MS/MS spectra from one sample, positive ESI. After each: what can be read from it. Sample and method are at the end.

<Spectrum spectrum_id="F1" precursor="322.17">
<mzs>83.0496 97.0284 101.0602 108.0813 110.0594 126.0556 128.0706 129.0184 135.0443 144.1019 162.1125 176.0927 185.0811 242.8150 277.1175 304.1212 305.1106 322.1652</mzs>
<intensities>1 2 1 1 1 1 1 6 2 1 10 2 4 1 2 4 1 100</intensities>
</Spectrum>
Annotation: Low-mass fragments fit 162.1125 C7H16NO3+, 144.1019 C7H14NO2+, 128.0706 C6H10NO2+, 108.0813 C7H10N+, 101.0602 C5H9O2+, 97.0284 C5H5O2+, 83.0496 C5H7O+. Eluted at 0.8 min.

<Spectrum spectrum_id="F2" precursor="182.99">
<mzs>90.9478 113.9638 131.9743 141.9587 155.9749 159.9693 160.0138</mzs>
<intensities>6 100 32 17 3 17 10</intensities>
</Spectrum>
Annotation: Reads as inorganic or metal-containing ion. Estimated probability 0.80. Eluted at 0.8 min.

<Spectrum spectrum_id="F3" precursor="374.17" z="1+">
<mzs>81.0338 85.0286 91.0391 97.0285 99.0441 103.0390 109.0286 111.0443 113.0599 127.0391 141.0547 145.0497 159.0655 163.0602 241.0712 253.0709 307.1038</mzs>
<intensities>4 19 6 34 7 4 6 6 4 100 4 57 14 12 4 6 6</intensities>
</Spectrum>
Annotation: Low-mass fragments fit 127.0391 C6H7O3+, 111.0443 C6H7O2+, 109.0286 C6H5O2+, 99.0441 C5H7O2+, 97.0285 C5H5O2+, 91.0391 C3H7O3+, 85.0286 C4H5O2+. Eluted at 0.8 min.

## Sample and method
Source given for the study: environmental samples
Mass spectrometer: Q Exactive
Preparation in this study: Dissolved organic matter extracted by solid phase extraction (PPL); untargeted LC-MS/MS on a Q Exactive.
Setting: coral reef incubation experiment
Extract: solid phase extraction PPL
Material: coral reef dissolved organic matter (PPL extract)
Project: Coral reef DOM - REACTOME Hawaii 2017
